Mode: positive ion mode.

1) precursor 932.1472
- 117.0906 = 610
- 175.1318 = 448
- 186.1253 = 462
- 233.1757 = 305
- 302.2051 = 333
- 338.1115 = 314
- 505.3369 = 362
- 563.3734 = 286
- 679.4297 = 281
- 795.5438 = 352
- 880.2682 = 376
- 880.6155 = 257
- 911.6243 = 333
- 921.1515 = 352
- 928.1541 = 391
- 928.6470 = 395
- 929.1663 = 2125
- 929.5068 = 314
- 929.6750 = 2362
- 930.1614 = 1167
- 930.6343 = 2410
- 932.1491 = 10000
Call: Formula: undetermined. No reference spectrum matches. Observed at 9.5 min.

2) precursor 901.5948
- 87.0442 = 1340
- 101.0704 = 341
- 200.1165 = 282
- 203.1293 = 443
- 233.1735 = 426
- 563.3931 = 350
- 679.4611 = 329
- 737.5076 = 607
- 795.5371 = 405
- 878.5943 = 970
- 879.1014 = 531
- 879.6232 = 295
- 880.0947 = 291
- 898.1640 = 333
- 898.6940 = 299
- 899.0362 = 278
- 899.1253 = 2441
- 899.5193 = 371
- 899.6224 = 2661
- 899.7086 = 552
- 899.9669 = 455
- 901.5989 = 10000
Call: Fragments with one fitting formula: 101.0704 C4H9N2O+, 87.0442 C4H7O2+. Formula: undetermined. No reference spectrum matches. Observed at 9.5 min.

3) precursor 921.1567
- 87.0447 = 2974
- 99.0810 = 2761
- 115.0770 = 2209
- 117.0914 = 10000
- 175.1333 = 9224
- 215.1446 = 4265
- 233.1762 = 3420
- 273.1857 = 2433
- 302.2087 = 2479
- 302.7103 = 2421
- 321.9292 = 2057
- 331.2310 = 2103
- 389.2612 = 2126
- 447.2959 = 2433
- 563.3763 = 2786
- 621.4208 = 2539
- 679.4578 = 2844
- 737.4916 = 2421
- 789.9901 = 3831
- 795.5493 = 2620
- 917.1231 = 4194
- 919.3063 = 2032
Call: Fragments with one fitting formula: 117.0914 C6H13O2+, 99.0810 C6H11O+, 87.0447 C4H7O2+. Formula: undetermined. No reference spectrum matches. Observed at 9.5 min.

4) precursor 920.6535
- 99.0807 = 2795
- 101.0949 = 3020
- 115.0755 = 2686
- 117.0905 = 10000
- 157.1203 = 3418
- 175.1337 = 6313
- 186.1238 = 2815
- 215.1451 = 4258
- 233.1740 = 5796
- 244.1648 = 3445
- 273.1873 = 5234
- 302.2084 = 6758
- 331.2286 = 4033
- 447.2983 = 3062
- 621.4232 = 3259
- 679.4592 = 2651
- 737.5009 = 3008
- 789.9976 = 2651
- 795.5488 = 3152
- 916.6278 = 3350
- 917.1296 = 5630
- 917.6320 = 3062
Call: Fragments with one fitting formula: 115.0755 C6H11O2+, 99.0807 C6H11O+. Formula: undetermined. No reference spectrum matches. Observed at 9.5 min.

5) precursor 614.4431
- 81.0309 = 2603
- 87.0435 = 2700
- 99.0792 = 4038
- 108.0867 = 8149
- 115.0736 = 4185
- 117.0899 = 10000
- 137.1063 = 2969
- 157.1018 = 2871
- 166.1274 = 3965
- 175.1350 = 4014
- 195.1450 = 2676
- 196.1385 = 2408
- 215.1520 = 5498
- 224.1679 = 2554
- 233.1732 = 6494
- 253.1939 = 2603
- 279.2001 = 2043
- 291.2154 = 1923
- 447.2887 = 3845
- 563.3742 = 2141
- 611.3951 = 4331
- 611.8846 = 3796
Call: Fragments with one fitting formula: 157.1018 C12H13+, 137.1063 C8H13N2+, 87.0435 C4H7O2+. Formula: undetermined. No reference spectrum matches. Observed at 9.5 min.

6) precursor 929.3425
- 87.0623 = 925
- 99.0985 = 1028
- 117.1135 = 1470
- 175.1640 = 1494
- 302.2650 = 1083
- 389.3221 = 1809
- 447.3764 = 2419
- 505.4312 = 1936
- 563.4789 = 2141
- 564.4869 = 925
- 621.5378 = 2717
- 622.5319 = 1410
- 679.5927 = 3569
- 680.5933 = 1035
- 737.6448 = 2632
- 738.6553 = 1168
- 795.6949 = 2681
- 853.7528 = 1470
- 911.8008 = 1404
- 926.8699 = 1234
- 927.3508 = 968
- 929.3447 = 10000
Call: Fragments with one fitting formula: 117.1135 C4H13N4+. Formula: undetermined. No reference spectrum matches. Observed at 9.5 min.

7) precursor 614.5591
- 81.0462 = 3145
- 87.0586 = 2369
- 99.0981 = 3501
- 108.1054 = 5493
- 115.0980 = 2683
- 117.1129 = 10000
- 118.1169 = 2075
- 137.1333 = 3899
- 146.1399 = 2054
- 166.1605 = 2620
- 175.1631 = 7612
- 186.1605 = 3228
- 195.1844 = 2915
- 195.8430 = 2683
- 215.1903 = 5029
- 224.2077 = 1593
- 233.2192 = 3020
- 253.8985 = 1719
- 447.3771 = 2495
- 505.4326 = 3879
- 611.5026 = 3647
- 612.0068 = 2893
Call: Fragments with one fitting formula: 146.1399 C5H16N5+, 117.1129 C4H13N4+. Formula: undetermined. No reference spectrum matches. Observed at 9.5 min.

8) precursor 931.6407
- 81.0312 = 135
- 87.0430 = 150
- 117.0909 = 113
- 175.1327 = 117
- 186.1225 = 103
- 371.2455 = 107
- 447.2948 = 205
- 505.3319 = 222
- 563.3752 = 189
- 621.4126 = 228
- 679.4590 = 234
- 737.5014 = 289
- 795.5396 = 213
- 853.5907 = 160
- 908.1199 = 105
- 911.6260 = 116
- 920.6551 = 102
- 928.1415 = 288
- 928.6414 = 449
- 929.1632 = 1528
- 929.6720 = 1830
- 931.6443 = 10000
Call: Fragments with one fitting formula: 117.0909 C6H13O2+, 87.0430 C4H7O2+. Formula: undetermined. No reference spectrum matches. Observed at 9.6 min.

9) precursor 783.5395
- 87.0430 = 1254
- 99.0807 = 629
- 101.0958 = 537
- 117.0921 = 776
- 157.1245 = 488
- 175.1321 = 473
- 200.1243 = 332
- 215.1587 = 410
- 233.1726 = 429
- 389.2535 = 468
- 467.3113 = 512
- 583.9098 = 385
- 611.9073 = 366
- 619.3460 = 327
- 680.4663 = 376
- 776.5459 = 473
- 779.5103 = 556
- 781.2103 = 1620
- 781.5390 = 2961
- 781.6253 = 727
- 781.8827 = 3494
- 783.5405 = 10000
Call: Fragments with one fitting formula: 99.0807 C6H11O+, 87.0430 C4H7O2+. Formula: undetermined. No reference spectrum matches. Observed at 9.6 min.

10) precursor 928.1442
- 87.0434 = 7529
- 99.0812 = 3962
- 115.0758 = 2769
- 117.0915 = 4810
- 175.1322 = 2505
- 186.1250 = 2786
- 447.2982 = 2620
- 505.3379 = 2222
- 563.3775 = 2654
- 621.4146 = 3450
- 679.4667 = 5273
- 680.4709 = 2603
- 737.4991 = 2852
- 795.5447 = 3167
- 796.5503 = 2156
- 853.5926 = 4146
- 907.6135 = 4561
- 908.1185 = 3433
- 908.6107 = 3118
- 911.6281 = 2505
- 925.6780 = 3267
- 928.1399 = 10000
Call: Fragments with one fitting formula: 117.0915 C6H13O2+, 115.0758 C6H11O2+, 99.0812 C6H11O+, 87.0434 C4H7O2+. Formula: undetermined. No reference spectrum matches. Observed at 9.6 min.

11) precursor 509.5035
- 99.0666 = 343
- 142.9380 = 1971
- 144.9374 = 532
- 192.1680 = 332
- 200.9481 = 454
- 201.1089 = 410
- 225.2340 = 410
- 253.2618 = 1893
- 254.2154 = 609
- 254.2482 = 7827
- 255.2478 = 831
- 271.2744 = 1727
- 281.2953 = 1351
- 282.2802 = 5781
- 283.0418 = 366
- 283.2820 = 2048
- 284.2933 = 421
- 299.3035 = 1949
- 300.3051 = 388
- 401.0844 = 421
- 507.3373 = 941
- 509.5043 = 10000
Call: [M+H]+ of C32H64N2O2; a weak lead is N-[2-(tetradecanoylamino)ethyl]hexadecanamide, CCCCCCCCCCCCCCCC(=O)NCCNC(=O)CCCCCCCCCCCCC or something close to it. A better scan would help confirm this. Observed at 9.7 min.
Peak formulas, by exact mass: 509.5043 precursor; 299.3035 C18H39N2O+; 284.2933 C18H38NO+; 282.2802 C18H36NO+; 281.2953 C18H37N2+; 271.2744 C16H35N2O+; 254.2482 C16H32NO+
Chance of each structure for C32H64N2O2 [M+H]+: N-[2-(tetradecanoylamino)ethyl]hexadecanamide, CCCCCCCCCCCCCCCC(=O)NCCNC(=O)CCCCCCCCCCCCC 0.62; something else 0.38

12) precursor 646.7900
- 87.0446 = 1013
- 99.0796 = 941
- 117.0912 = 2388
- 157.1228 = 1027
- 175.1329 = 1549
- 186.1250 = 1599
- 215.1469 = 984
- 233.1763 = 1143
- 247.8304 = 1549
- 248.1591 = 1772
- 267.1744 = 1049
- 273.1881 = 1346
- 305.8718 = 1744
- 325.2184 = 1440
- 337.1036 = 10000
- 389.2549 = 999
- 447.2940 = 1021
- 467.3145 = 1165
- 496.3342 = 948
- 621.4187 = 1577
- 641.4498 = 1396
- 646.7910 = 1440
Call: Fragments with one fitting formula: 157.1228 C9H17O2+, 117.0912 C6H13O2+, 87.0446 C4H7O2+. Formula: undetermined. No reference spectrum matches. Observed at 9.7 min.

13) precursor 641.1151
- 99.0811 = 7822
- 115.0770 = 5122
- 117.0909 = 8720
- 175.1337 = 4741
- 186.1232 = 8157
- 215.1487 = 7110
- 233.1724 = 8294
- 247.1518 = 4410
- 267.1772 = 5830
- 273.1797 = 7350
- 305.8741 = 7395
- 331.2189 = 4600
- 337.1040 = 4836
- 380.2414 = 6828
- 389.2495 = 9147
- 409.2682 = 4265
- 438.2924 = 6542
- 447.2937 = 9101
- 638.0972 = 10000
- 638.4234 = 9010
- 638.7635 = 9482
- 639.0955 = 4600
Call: Best ion formula, uncertain: C30H25O16+. A better scan would help confirm this. Some main peaks are unassigned, so the spectrum may be mixed. Observed at 9.7 min.

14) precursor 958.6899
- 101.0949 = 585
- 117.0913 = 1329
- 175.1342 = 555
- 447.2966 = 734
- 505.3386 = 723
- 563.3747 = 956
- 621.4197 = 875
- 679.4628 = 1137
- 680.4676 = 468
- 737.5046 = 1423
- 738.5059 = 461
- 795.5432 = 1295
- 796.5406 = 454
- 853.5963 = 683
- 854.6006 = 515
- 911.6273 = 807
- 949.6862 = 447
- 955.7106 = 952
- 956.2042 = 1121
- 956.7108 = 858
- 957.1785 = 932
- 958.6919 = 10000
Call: Fragments with one fitting formula: 117.0913 C6H13O2+. Formula: undetermined. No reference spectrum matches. Observed at 9.7 min.

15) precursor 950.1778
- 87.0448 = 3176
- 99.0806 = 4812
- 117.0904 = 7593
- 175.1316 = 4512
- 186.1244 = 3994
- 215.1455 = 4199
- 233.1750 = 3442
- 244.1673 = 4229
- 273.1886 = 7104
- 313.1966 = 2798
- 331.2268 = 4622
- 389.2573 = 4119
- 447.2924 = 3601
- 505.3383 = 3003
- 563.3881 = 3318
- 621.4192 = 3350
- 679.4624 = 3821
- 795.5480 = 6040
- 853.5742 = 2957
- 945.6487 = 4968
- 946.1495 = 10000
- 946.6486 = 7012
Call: Fragments with one fitting formula: 99.0806 C6H11O+, 87.0448 C4H7O2+. Formula: undetermined. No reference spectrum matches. Observed at 9.7 min.

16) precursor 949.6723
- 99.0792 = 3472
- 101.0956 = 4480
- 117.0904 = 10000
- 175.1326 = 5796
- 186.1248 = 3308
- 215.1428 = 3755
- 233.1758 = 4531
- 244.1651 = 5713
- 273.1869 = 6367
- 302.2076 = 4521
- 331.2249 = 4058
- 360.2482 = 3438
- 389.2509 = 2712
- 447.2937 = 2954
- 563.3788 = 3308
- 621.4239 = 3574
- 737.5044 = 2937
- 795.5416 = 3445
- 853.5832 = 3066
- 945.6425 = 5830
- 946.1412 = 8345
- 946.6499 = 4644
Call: Formula: undetermined. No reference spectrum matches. Observed at 9.8 min.

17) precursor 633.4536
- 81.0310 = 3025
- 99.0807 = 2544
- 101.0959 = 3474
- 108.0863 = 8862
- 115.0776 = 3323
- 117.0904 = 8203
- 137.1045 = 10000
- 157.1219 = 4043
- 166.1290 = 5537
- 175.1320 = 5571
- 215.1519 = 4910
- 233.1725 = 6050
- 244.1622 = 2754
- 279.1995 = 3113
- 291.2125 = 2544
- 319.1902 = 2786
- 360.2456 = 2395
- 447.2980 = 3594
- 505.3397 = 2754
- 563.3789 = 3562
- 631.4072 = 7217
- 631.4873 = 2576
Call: Fragments with one fitting formula: 99.0807 C6H11O+. Formula: undetermined. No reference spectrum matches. Observed at 9.8 min.

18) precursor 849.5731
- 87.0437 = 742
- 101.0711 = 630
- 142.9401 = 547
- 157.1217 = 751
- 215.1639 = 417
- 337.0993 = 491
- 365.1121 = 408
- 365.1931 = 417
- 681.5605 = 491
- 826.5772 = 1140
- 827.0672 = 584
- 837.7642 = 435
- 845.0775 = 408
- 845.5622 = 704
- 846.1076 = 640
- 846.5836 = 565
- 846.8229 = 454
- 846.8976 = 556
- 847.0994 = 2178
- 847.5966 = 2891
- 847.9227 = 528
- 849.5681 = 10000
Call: Fragments with one fitting formula: 101.0711 C4H9N2O+, 87.0437 C4H7O2+. Formula: undetermined. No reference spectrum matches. Observed at 9.8 min.

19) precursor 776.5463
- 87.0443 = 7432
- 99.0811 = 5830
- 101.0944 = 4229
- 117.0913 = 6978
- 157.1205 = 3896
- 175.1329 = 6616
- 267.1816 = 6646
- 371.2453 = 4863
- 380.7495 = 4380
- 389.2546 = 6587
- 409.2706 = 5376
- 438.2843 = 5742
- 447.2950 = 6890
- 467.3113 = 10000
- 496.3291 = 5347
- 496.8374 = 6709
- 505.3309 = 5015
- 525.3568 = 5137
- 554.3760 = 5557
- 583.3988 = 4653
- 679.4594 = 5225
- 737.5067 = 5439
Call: Fragments with one fitting formula: 117.0913 C6H13O2+, 99.0811 C6H11O+, 87.0443 C4H7O2+. Formula: undetermined. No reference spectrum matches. Observed at 9.8 min.

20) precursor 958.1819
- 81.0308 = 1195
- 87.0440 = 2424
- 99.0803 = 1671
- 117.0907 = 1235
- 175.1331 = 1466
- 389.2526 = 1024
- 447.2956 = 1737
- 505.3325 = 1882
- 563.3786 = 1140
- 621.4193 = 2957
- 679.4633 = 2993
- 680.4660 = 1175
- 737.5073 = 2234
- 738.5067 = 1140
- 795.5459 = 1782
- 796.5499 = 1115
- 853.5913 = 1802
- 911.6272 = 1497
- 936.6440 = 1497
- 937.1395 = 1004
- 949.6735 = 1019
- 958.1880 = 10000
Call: Fragments with one fitting formula: 87.0440 C4H7O2+. Formula: undetermined. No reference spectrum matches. Observed at 9.8 min.

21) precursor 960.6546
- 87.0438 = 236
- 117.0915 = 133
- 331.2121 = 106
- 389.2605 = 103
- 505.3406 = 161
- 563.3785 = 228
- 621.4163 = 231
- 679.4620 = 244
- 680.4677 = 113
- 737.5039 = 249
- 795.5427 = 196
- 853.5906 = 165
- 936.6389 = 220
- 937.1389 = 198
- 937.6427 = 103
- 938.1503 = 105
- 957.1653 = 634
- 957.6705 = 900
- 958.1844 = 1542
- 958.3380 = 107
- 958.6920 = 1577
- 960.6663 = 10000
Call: Fragments with one fitting formula: 117.0915 C6H13O2+, 87.0438 C4H7O2+. Formula: undetermined. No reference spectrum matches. Observed at 9.8 min.

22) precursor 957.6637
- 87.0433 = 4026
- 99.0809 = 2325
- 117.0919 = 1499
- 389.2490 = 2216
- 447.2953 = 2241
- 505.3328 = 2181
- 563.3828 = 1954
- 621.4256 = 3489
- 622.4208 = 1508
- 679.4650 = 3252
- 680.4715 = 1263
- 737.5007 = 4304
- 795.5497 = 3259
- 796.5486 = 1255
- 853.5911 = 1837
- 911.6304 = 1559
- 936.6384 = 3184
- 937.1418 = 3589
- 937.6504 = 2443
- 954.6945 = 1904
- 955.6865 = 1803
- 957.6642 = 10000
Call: Fragments with one fitting formula: 99.0809 C6H11O+, 87.0433 C4H7O2+. Formula: undetermined. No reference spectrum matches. Observed at 9.8 min.

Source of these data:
Species: Homo sapiens
Instrument: maXis
Material: feces
Project: Danone fermentation study
MassIVE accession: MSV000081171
